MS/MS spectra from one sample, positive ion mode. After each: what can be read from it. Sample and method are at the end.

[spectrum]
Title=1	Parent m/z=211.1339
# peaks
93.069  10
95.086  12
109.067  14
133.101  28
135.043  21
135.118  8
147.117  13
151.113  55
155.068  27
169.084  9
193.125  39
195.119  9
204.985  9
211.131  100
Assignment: Composition C12H19O3+; not identified further. It comes off at 3.9 min.

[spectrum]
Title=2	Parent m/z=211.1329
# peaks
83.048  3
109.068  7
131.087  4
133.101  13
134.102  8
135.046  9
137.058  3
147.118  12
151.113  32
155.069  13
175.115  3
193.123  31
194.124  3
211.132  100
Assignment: Composition C12H19O3+; not identified further. A better scan would help confirm this. It comes off at 3.9 min.
Assigned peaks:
m/z 211.132 C12H19O3+ precursor
m/z 193.123 C12H17O2+ (loss of H2O)
m/z 155.069 C8H11O3+ (loss of C4H8)
m/z 151.113 C10H15O+ (loss of C2H4O2)
m/z 147.118 C11H15+ (loss of CH2O2 + H2O)
m/z 133.101 C10H13+ (loss of C2H6O3)

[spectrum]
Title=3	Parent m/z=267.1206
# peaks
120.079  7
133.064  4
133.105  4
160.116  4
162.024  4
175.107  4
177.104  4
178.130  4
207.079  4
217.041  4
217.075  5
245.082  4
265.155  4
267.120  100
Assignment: Composition C12H20NaO5+; not identified further. This ion alone may not settle the call. It comes off at 3.9 min.

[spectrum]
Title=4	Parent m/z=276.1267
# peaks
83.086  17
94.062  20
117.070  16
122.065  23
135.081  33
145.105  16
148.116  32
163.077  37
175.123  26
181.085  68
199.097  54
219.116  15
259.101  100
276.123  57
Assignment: Neutral losses: NH3 to 259.101. By mass alone: 117.070 C9H9+, 83.086 C6H11+. Candidate ion formulas, none certain: C12H22NO4S+ (score 0.47, explains 61%). It comes off at 3.7 min.

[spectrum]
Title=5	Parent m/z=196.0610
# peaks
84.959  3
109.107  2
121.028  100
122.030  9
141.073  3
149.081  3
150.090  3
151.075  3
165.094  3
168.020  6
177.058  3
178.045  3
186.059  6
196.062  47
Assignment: Composition C9H10NO4+; not identified further. A better scan would help confirm this. It comes off at 3.6 min.
Assigned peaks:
m/z 196.062 C9H10NO4+ precursor
m/z 121.028 C7H5O2+ (loss of C2H5NO2)

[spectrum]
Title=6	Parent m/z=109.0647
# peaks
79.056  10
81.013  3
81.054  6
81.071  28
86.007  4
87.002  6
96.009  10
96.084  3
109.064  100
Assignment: Composition C7H9O+; not identified further. A better scan would help confirm this. It comes off at 3.6 min.

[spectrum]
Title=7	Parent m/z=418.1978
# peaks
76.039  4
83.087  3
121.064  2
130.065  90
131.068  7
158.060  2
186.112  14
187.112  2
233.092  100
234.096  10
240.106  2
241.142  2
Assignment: Candidate ion formulas, none certain: C21H28N3O6+ (score 0.52, explains 92%); C19H33NO7P+ (score 0.17, explains 92%). The first would be C21H27N3O6 as [M+H]+. If C21H28N3O6+: main product ions: 233.092 C12H13N2O3+, 186.112 C9H16NO3+, 130.065 C9H8N+. It comes off at 3.7 min.

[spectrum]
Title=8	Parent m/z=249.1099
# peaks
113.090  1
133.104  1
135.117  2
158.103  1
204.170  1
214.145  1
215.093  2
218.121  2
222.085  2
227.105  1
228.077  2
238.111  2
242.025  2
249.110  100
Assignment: Ion formula probably C12H18NaO4+. It comes off at 3.9 min.

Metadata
Organism or sample type: Mus musculus
MS platform: Bruker impact HD (Q-TOF)
Preparation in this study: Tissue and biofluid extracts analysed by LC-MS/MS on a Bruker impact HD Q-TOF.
Treatment: poly(I:C) (maternal immune stimulation)
Material: urine
Time: embryonic day 17.5
Dataset: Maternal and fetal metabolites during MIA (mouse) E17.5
Keywords: Microbiome, pregnancy, fetomaternal
MassIVE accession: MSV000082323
